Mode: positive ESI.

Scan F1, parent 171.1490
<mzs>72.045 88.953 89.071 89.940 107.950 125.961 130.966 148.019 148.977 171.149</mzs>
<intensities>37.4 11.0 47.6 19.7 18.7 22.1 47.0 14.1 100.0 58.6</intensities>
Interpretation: Best ion formula, uncertain: C9H19N2O+. Much of the strong signal is not assigned to this ion. tR 185 s.

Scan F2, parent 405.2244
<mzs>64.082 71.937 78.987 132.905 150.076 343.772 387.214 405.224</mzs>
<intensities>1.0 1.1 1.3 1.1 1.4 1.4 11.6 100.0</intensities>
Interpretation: Best ion formula, uncertain: C21H34NaO6+. tR 185 s.
Peak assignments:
m/z 405.224 precursor
m/z 387.214 C21H32NaO5+ (H2O lost)
Possible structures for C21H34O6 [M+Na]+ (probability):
Stemphyloxin I, CCC(CO)C1C(C)(O)C(=O)C2CC(C)(O)CC(C)C2C1(C)C(=O)C=CO: 0.25
Bicycloalternarene B, CC(=CCCC(C)(O)C1CC2=C(CCC(O)C2=O)O1)CCC(O)C(C)(C)O: 0.04
Bicycloalternarene A, CC(C)=CCCC(C)(O)C(O)CCC(C)(O)C1CC2=C(CCC(O)C2=O)O1: 0.03
none of these: 0.68

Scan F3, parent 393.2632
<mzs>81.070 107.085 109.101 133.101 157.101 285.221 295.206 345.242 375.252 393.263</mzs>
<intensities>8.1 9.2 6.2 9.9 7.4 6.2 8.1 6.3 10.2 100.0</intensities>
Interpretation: Best ion formula, uncertain: C23H37O5+. tR 187 s.
Peak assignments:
m/z 393.263 precursor
m/z 375.252 C23H35O4+ (H2O lost)
m/z 345.242 C22H33O3+ (CH4O2 lost)
m/z 295.206 C21H27O+ (C2H10O4 lost)
m/z 285.221 C20H29O+
m/z 157.101 C12H13+
m/z 133.101 C10H13+
m/z 109.101 C8H13+
m/z 107.085 C8H11+
m/z 81.070 C6H9+
Possible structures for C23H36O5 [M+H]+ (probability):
CC12CCC(O)CC1CC1(OCCO1)C1C2CCC2(C)C1CCC21OCCO1: 0.08
CC12CCC3C(CC4(OCCO4)C4CC5(CCC34C)OCCO5)C1CCC2O: 0.04
CC12CCC3(CC1C(O)CC1C2CCC2(C)C1CCC21OCCO1)OCCO3 (in silico): 0.03
none of these: 0.85

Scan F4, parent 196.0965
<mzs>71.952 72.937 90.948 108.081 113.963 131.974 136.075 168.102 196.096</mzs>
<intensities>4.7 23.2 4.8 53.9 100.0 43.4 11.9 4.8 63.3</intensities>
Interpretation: Best ion formula, uncertain: C10H14NO3+. Much of the strong signal is not assigned to this ion. tR 187 s.

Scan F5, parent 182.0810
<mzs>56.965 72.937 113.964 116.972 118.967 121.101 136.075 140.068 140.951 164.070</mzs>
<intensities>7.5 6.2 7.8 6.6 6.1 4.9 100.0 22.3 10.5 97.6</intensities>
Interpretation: Likely formula C9H11NO3 ([M+H]+, ion C9H12NO3+). tR 188 s.
Peak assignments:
m/z 164.070 C9H10NO2+ (H2O lost)
m/z 136.075 C8H10NO+ (CH2O2 lost)
Possible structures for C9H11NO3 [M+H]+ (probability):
Tyrosine, NC(Cc1ccc(O)cc1)C(=O)O: 0.13
none of these: 0.87

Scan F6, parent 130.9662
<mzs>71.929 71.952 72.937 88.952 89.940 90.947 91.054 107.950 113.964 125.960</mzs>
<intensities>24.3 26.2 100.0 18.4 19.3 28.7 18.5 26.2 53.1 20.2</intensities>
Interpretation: Reads as inorganic or metal-containing ion. tR 188 s.

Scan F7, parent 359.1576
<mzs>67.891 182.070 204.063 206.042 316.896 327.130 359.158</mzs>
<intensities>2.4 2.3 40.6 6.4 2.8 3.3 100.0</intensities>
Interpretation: Likely formula C17H24N2O5 ([M+Na]+, ion C17H24N2NaO5+). tR 190 s.
Peak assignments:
m/z 359.158 precursor
m/z 327.130 C16H20N2NaO4+ (CH4O lost)
m/z 206.042 C8H9NNaO4+
m/z 204.063 C9H11NNaO3+

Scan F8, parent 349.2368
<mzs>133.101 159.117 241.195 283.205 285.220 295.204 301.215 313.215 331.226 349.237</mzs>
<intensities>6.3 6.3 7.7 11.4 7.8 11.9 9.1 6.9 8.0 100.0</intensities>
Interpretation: [M+H]+ of C21H32O4; best candidate, uncertain: Alfadolone, CC12CC(=O)C3C(CCC4CC(O)CCC43C)C1CCC2C(=O)CO. Likely class: Steroids and steroid derivatives. tR 197 s.
Peak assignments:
m/z 349.237 precursor
m/z 331.226 C21H31O3+ (H2O lost)
m/z 313.215 C21H29O2+ (2 H2O lost)
m/z 301.215 C20H29O2+ (CH4O2 lost)
m/z 295.204 C21H27O+ (3 H2O lost)
m/z 285.220 C20H29O+ (CH2O2 + H2O lost)
m/z 283.205 C20H27O+ (CH6O3 lost)
m/z 241.195 C18H25+
m/z 159.117 C12H15+
m/z 133.101 C10H13+
Possible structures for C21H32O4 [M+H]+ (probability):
Alfadolone, CC12CC(=O)C3C(CCC4CC(O)CCC43C)C1CCC2C(=O)CO: 0.61
CC(=O)C1(O)CCC2C3CCC4CC(O)CCC4(C)C3C(=O)CC21C: 0.07
CC12CCCCC1CCC1C2C2CC3(C(O)O2)C(C(=O)CO)CCC13: 0.05
CC12CCC(O)CC1CCC1C2C(=O)CC2(C)C1CCC(=O)C2(C)O: 0.04
none of these: 0.23

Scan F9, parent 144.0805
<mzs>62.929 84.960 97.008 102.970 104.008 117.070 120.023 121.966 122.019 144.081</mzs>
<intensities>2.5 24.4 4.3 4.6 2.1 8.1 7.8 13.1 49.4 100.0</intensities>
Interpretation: Ion formula C10H10N+; adduct and structure open. May be an in-source fragment. tR 197 s.

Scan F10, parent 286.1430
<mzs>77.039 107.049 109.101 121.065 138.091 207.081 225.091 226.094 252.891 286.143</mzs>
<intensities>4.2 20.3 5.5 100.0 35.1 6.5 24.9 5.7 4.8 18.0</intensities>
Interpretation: Likely 3-(4-hydroxyphenyl)-N-[2-(4-hydroxyphenyl)ethyl]propanamide, O=C(CCc1ccc(O)cc1)NCCc1ccc(O)cc1 (C17H19NO3, [M+H]+). Likely class: Phenols. tR 199 s.
Peak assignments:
m/z 286.143 precursor
m/z 225.091 C15H13O2+ (C2H7NO lost)
m/z 138.091 C8H12NO+ (piece *NCCc1ccc(O)cc1)
m/z 121.065 C8H9O+ (piece *CCc1ccc(O)cc1)
m/z 109.101 C8H13+
m/z 107.049 C7H7O+ hydroxybenzyl
m/z 77.039 C6H5+ phenyl
Possible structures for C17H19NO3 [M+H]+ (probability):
3-(4-hydroxyphenyl)-N-[2-(4-hydroxyphenyl)ethyl]propanamide, O=C(CCc1ccc(O)cc1)NCCc1ccc(O)cc1: 0.71
none of these: 0.29

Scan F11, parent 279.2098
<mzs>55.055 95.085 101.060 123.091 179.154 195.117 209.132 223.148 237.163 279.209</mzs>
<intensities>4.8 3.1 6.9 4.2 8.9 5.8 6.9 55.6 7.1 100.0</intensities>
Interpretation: Best ion formula, uncertain: C21H27+. May be an in-source fragment. tR 199 s.
Peak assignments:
m/z 279.209 precursor
m/z 237.163 C18H21+ (C3H6 lost)
m/z 223.148 C17H19+ (C4H8 lost)
m/z 209.132 C16H17+ (C5H10 lost)
m/z 195.117 C15H15+ (C6H12 lost)
m/z 95.085 C7H11+
m/z 55.055 C4H7+

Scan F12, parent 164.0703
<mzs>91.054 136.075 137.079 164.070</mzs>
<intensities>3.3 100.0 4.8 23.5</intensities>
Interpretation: Ion formula C9H10NO2+; adduct and structure open. A better scan would help confirm this. tR 200 s.
Peak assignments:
m/z 164.070 precursor
m/z 136.075 C8H10NO+ (CO lost)

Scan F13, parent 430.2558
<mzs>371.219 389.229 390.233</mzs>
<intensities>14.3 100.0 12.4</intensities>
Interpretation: Best ion formula, uncertain: C23H37NNaO5+. This ion alone may not settle the call. tR 200 s.
Peak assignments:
m/z 389.229 C21H34NaO5+ (C2H3N lost)
m/z 371.219 C21H32NaO4+ (C2H5NO lost)

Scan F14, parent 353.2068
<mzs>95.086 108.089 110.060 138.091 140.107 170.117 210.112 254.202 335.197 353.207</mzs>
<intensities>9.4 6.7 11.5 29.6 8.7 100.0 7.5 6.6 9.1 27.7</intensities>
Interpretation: Best ion formula, uncertain: C21H30NaO3+. This ion alone may not settle the call. Much of the strong signal is not assigned to this ion. tR 202 s.

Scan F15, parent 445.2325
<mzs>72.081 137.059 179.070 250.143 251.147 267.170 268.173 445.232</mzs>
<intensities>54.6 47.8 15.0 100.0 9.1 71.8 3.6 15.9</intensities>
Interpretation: [M+H]+ of C24H32N2O6; best candidate, uncertain: JBIR-94, COc1cc(CCC(=O)NCCCCNC(=O)CCc2ccc(O)c(OC)c2)ccc1O. Likely class: Phenols. tR 203 s.
Peak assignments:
m/z 445.232 precursor
m/z 267.170 C14H23N2O3+
m/z 250.143 C14H20NO3+
m/z 179.070 C10H11O3+
m/z 137.059 C8H9O2+
m/z 72.081 C4H10N+
Possible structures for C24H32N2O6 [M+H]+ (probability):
JBIR-94, COc1cc(CCC(=O)NCCCCNC(=O)CCc2ccc(O)c(OC)c2)ccc1O: 0.70
none of these: 0.30

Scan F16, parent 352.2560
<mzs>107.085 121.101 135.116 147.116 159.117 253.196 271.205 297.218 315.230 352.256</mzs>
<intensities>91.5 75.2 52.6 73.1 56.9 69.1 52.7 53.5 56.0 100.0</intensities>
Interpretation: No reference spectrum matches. Formula: undetermined. Fragments with one fitting formula: 147.116 C11H15+, 135.116 C10H15+, 121.101 C9H13+, 107.085 C8H11+. tR 204 s.

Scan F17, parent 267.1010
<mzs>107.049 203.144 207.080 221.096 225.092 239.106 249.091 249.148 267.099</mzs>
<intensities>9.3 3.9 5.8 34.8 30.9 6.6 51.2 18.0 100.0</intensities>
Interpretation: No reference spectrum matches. Formula: undetermined. Neutral losses: H2O to 249.091, CO to 239.106, CH2O2 to 221.096, C2H4O2 to 207.080. Fragments with one fitting formula: 107.049 C7H7O+. tR 205 s.

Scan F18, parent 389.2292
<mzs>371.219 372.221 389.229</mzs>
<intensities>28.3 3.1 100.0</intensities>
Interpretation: [M+Na]+ of C21H34O5; best candidate, uncertain: Arbaprostil, CCCCCC(C)(O)C=CC1C(O)CC(=O)C1CC=CCCCC(=O)O. Likely class: Fatty Acyls. tR 205 s.
Peak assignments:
m/z 389.229 precursor
m/z 371.219 C21H32NaO4+ (H2O lost)
Possible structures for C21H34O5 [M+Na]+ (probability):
Arbaprostil, CCCCCC(C)(O)C=CC1C(O)CC(=O)C1CC=CCCCC(=O)O: 0.65
Prostaglandin E2 methyl ester, CCCCCC(O)C=CC1C(O)CC(=O)C1CC=CCCCC(=O)OC: 0.04
CCCCCC(O)C=CC1C(CCCCCCC(=O)O)=C(C=O)CC1O: 0.03
none of these: 0.28

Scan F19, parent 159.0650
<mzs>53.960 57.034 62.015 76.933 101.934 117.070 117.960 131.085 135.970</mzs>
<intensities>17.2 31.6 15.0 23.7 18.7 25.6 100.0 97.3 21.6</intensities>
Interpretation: Best ion formula, uncertain: C7H11O4+. A better scan would help confirm this. tR 207 s.

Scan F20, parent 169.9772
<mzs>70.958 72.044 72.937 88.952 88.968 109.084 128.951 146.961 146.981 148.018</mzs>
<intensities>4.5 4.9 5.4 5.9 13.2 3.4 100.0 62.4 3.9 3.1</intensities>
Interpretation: Reads as inorganic or metal-containing ion. tR 208 s.

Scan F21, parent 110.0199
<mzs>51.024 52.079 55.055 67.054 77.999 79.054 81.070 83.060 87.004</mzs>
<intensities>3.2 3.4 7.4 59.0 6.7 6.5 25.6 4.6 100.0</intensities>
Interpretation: Reads as magnesium adduct ion (MgC2H4N3O+). A better scan would help confirm this. tR 209 s.

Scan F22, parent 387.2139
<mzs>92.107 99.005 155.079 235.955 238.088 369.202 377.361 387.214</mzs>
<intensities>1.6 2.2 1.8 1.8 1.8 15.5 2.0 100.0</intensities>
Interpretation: Best ion formula, uncertain: C21H32NaO5+. tR 209 s.

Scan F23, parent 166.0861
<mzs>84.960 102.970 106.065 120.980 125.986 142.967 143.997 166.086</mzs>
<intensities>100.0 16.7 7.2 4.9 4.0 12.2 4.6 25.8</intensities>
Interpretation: Ion formula C9H12NO2+; adduct and structure open. Much of the strong signal is not assigned to this ion. tR 212 s.

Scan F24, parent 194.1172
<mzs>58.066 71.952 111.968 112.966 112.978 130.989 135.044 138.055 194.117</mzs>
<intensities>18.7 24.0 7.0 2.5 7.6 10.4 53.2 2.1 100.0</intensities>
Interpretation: Likely formula C11H16NO2 ([M]+, ion C11H16NO2+). tR 215 s.
Peak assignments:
m/z 194.117 precursor
m/z 138.055 C7H8NO2+ (C4H8 lost)
m/z 135.044 C8H7O2+ (C3H9N lost)
m/z 58.066 C3H8N+
Possible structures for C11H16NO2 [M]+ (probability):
(4-carboxyphenyl)methyl-trimethylazanium, C[N+](C)(C)Cc1ccc(C(=O)O)cc1: 0.48
(3-carboxyphenyl)methyl-trimethylazanium, C[N+](C)(C)Cc1cccc(C(=O)O)c1: 0.03
none of these: 0.49

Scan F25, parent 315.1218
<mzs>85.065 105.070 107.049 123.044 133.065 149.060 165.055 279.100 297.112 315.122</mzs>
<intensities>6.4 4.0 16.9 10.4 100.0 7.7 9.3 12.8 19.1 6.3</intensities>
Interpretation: Tentatively 6-Hydroxyenterolactone, O=C1OCC(Cc2cccc(O)c2)C1Cc1cc(O)ccc1O or a related isomer (C18H18O5, [M+H]+). Likely class: Furanoid lignans. tR 217 s.
Peak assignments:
m/z 315.122 precursor
m/z 297.112 C18H17O4+ (H2O lost)
m/z 279.100 C18H15O3+ (2 H2O lost)
m/z 165.055 C9H9O3+
m/z 149.060 C9H9O2+
m/z 133.065 C9H9O+
m/z 123.044 C7H7O2+
m/z 107.049 C7H7O+
m/z 85.065 C5H9O+
Possible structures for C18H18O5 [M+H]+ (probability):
5-Hydroxyenterolactone, O=C1OCC(Cc2cccc(O)c2)C1Cc1cc(O)cc(O)c1: 0.26
4'-Hydroxyenterolactone, O=C1OCC(Cc2ccc(O)c(O)c2)C1Cc1cccc(O)c1: 0.10
4-Hydroxyenterolactone, O=C1OCC(Cc2cccc(O)c2)C1Cc1ccc(O)c(O)c1: 0.08
6'-Hydroxyenterolactone, O=C1OCC(Cc2cc(O)ccc2O)C1Cc1cccc(O)c1: 0.04
6-Hydroxyenterolactone, O=C1OCC(Cc2cccc(O)c2)C1Cc1cc(O)ccc1O: 0.04
none of these: 0.48

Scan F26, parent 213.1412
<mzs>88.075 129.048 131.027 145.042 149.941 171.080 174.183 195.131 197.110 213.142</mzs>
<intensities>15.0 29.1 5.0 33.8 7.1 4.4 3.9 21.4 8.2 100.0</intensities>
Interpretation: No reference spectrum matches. Formula: undetermined. Neutral losses: H2O to 195.131. tR 218 s.

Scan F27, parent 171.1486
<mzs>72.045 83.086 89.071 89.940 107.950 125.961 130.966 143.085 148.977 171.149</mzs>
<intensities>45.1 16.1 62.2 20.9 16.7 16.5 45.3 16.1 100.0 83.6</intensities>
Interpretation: Best ion formula, uncertain: C9H19N2O+. tR 219 s.

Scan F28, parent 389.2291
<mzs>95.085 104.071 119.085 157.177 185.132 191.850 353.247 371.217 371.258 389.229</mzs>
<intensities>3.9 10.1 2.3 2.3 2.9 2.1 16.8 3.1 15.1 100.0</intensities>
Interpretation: Best ion formula, uncertain: C21H34NaO5+. A better scan would help confirm this. tR 220 s.

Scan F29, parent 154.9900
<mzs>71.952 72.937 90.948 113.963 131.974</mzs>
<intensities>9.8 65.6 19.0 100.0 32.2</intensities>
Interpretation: Reads as inorganic or metal-containing ion. tR 227 s.

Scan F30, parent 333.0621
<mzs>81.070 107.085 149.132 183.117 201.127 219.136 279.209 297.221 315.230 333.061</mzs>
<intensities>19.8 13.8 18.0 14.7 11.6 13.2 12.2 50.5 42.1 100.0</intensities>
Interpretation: Ion formula C12H14N4NaO4S+; adduct and structure open. This ion alone may not settle the call. tR 228 s.

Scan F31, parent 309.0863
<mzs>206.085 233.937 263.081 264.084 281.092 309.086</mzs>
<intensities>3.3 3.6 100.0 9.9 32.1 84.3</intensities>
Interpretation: Likely Flazin, O=C(O)c1cc2c([nH]c3ccccc32)c(-c2ccc(CO)o2)n1 (C17H12N2O4, [M+H]+). tR 229 s.
Peak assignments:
m/z 309.086 precursor
m/z 281.092 C16H13N2O3+ (CO lost)
m/z 263.081 C16H11N2O2+ (CH2O2 lost)
Possible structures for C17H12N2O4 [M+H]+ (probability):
Flazin, O=C(O)c1cc2c([nH]c3ccccc32)c(-c2ccc(CO)o2)n1: 0.72
O=C(O)c1ccc2c(=O)n3c(c(O)c2n1)-c1ccccc1CC3: 0.05
none of these: 0.23

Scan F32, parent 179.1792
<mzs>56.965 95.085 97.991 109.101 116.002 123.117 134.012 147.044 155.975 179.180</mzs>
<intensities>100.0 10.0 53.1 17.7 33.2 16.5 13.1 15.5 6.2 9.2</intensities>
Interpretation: Ion formula C13H23+; adduct and structure open. Much of the strong signal is not assigned to this ion. tR 230 s.

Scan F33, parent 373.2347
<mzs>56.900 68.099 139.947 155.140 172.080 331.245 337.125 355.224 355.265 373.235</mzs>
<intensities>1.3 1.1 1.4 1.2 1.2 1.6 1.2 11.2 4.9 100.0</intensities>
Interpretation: Best ion formula, uncertain: C21H34NaO4+. tR 230 s.

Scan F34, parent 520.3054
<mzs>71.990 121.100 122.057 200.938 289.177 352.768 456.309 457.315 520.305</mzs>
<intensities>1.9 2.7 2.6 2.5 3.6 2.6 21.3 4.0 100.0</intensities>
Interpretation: Best ion formula, uncertain: C27H47NNaO5S+. tR 232 s.
Peak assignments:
m/z 520.305 precursor
m/z 456.309 C26H43NNaO4+ (CH4OS lost)
m/z 289.177 C16H26NaO3+
m/z 122.057 C5H9NNaO+
m/z 121.100 C9H13+
m/z 71.990 C2H2NS+

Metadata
Organism: Rattus norvegicus
Acquired on: Q Exactive
Preparation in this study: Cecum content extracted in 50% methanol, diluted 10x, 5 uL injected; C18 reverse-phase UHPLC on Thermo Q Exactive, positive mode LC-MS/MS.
Material: cecum
Method: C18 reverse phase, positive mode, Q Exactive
Extract: 50% MeOH
Setting: site MI
Title: CMI - SEED - Cecum Metabolomics
Accession: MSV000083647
